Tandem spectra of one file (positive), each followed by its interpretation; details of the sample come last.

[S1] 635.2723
120.081	49	C8H10N+
138.091	999	C8H12NO+
140.071	40	C7H10NO2+
164.070	121	C9H10NO2+
166.086	83	C9H12NO2+
181.097	140	C9H13N2O2+
191.080	56
220.005	39
248.092	55	C13H14NO4+
261.087	163	C13H13N2O4+
290.103	61	C15H16NO5+
305.112	52	C15H17N2O5+
307.130	60	C15H19N2O5+
371.432	40
398.171	88	C21H24N3O5+
426.205	212
452.184	90
454.193	63	C31H24N3O+
456.212	80	C24H30N3O6+
468.174	48
470.191	178	C24H28N3O7+
480.180	90	C30H26NO5+
486.502	42
582.305	44
589.263	109	C32H37N4O7+ (CH2O2 lost)
605.264	45	C32H37N4O8+ (CH2O lost)
617.255	56
635.266	114	C33H39N4O9+ precursor
Identity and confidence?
C33H39N4O9+; most likely C33H38N4O9 as [M+H]+. No structure assigned. (p = 0.90). Eluted at 4.9 min.

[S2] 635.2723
70.056	31
110.097	46	C7H12N+
120.081	74	C8H10N+
138.091	999	C8H12NO+
164.071	74	C9H10NO2+
166.086	42	C9H12NO2+
181.097	105	C9H13N2O2+
191.081	93	C10H11N2O2+
238.108	37
244.279	36
261.087	101	C13H13N2O4+
299.091	49	C17H15O5+
305.114	94	C15H17N2O5+
307.128	98	C15H19N2O5+
337.049	58
337.084	71
426.204	50
452.182	81	C24H26N3O6+
454.199	55	C24H28N3O6+
470.192	152	C24H28N3O7+
480.178	73	C25H26N3O7+
589.264	60	C32H37N4O7+ (CH2O2 lost)
617.260	58	C33H37N4O8+ (H2O lost)
635.276	45	C33H39N4O9+ precursor
Best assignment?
C33H39N4O9+; most likely C33H38N4O9 as [M+H]+. No structure assigned. Likely class: Tetrapyrroles and derivatives. (p = 0.89). Eluted at 4.9 min.

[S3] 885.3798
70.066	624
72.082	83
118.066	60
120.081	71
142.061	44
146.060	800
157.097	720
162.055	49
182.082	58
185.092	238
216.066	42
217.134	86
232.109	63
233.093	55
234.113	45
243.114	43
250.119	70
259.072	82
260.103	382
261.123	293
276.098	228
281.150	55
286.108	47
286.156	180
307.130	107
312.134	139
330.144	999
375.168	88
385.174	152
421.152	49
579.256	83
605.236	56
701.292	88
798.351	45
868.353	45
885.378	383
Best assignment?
Small ions: 120.081 C8H10N+, 118.066 C8H8N+, 72.082 C4H10N+, 70.066 C4H8N+. Often a marker: 70.066 (proline immonium); isomers are possible. No confident formula. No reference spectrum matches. Eluted at 4.9 min.

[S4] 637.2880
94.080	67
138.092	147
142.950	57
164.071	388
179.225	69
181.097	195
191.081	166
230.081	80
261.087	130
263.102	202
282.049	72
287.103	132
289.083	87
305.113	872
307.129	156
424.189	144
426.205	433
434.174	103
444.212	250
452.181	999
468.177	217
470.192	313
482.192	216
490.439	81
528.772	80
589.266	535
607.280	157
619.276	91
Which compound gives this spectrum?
Neutral losses: CH2O to 607.280. Small ions: 138.092 C8H12NO+. No confident formula. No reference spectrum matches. Eluted at 4.9 min.

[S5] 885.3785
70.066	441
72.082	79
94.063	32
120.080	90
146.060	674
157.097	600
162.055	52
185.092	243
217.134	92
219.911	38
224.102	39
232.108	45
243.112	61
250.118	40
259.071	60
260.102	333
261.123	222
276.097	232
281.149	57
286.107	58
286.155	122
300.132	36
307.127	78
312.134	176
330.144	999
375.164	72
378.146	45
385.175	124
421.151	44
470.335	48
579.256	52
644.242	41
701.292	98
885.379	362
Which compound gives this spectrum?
Small ions: 120.080 C8H10N+, 72.082 C4H10N+, 70.066 C4H8N+. Often a marker: 70.066 (proline immonium); isomers are possible. No confident formula. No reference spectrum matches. Eluted at 5.0 min.

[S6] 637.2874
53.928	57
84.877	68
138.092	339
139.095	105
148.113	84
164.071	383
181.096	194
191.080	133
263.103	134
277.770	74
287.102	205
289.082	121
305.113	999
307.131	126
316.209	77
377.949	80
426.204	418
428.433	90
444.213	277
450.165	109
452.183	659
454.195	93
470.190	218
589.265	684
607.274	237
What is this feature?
Small ions: 148.113 C10H14N+, 138.092 C8H12NO+. No confident formula. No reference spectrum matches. Eluted at 5.0 min.

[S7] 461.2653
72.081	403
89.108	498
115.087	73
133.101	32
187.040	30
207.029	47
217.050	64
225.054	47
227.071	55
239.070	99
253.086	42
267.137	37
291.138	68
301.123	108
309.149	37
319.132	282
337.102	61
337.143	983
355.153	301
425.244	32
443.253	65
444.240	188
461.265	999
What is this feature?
Neutral losses: NH3 to 444.240. Small ions: 115.087 C5H11N2O+, 89.108 C4H13N2+, 72.081 C4H10N+. No confident formula. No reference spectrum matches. Eluted at 5.0 min.

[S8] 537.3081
86.097	149	C5H12N+
134.096	999	C9H12N+
415.147	65
424.225	73
Which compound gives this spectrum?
C30H41N4O5+; most likely C30H40N4O5 as [M+H]+. No structure assigned. A better scan would help confirm this. (p = 0.89). Eluted at 5.0 min.

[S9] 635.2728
110.097	50	C7H12N+
120.081	62	C8H10N+
138.091	999	C8H12NO+
164.071	65	C9H10NO2+
181.097	84	C9H13N2O2+
192.104	41
261.088	180	C13H13N2O4+
305.114	65	C15H17N2O5+
307.128	106	C15H19N2O5+
337.063	110
337.100	68	C10H17N4O9+
377.035	50	C14H9N4O9+
396.892	50
398.170	101	C21H24N3O5+
444.216	74
452.183	96	C24H26N3O6+
454.197	63	C24H28N3O6+
457.742	53
470.193	189	C24H28N3O7+
470.399	45
477.884	56
480.177	84	C25H26N3O7+
492.061	48
519.283	52	C31H39N2O5+
570.978	58
571.254	65	C32H35N4O6+ (CH2O2 + H2O lost)
589.266	112	C32H37N4O7+ (CH2O2 lost)
617.256	127
Which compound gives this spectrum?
C33H39N4O9+; most likely C33H38N4O9 as [M+H]+. No structure assigned. Likely class: Tetrapyrroles and derivatives. (p = 0.89). Eluted at 5.0 min.

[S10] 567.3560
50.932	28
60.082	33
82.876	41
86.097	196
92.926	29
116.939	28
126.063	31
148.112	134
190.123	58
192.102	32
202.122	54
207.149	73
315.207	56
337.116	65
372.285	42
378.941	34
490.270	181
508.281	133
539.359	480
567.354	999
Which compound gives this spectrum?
Small ions: 148.112 C10H14N+, 86.097 C5H12N+, 60.082 C3H10N+. Often a marker: 86.097 (leucine or isoleucine immonium); isomers are possible. No confident formula. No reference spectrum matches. Eluted at 5.0 min.

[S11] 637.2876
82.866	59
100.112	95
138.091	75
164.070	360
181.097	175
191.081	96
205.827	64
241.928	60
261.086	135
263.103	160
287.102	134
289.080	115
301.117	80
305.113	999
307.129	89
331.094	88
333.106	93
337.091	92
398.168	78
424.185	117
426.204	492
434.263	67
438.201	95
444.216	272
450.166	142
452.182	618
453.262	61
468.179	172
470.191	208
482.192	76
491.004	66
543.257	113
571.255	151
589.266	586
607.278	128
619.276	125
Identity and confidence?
Neutral losses: H2O to 619.276, CH2O to 607.278. Small ions: 100.112 C6H14N+. Formula candidates: C33H41N4O9+ 0.11. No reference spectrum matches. Eluted at 5.0 min.

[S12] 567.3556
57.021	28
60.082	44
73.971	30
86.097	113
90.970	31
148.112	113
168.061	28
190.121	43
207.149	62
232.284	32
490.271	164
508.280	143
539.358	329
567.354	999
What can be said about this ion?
Small ions: 148.112 C10H14N+, 86.097 C5H12N+, 60.082 C3H10N+. Often a marker: 86.097 (leucine or isoleucine immonium); isomers are possible. No confident formula. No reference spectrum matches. Eluted at 5.0 min.

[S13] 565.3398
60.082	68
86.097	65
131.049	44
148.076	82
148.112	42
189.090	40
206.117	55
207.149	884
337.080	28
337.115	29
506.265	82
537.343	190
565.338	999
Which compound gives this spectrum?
Small ions: 86.097 C5H12N+, 60.082 C3H10N+. No confident formula. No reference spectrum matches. Eluted at 5.1 min.

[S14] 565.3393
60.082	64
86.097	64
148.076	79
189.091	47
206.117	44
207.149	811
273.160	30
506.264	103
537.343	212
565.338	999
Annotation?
Neutral losses: CO to 537.343, C3H9N to 506.264. Small ions: 86.097 C5H12N+, 60.082 C3H10N+. No confident formula. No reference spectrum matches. Eluted at 5.1 min.

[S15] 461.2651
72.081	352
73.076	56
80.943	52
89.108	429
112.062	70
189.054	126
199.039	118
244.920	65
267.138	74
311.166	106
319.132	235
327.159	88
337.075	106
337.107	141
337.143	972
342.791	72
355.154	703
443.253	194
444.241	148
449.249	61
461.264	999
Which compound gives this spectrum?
Small ions: 89.108 C4H13N2+, 73.076 C3H9N2+, 72.081 C4H10N+. No confident formula. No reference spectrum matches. Eluted at 5.1 min.

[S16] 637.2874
64.030	38
95.106	38
128.054	36
153.169	39
164.071	399	C9H10NO2+
177.065	44
181.097	254	C9H13N2O2+
191.082	161	C10H11N2O2+
206.080	40
245.090	58
248.092	119	C13H14NO4+
259.108	50	C14H15N2O3+
261.087	54	C13H13N2O4+
263.102	207	C13H15N2O4+
271.070	57
272.092	70	C15H14NO4+
287.103	115	C15H15N2O4+
289.083	54	C14H13N2O5+
301.117	69
305.113	999	C15H17N2O5+
307.129	175	C15H19N2O5+
319.130	41	C16H19N2O5+
333.110	68	C16H17N2O6+
362.904	37
398.169	80
424.186	106	C23H26N3O5+
426.205	448
438.203	140	C24H28N3O5+
444.214	227	C23H30N3O6+
450.165	158	C24H24N3O6+
452.181	510	C24H26N3O6+
468.176	137	C24H26N3O7+
470.191	246	C24H28N3O7+
571.254	141	C32H35N4O6+ (CH6O3 lost)
589.267	625	C32H37N4O7+ (CH4O2 lost)
607.276	266	C32H39N4O8+ (CH2O lost)
What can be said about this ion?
Best ion formula, uncertain: C33H41N4O9+. A better scan would help confirm this. (p = 0.77). Eluted at 5.1 min.

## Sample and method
Species: Encephalartos altensteinii
Mass spectrometer: Orbitrap Fusion
Material: leaf
Setting: botanical garden, adult live plants
Data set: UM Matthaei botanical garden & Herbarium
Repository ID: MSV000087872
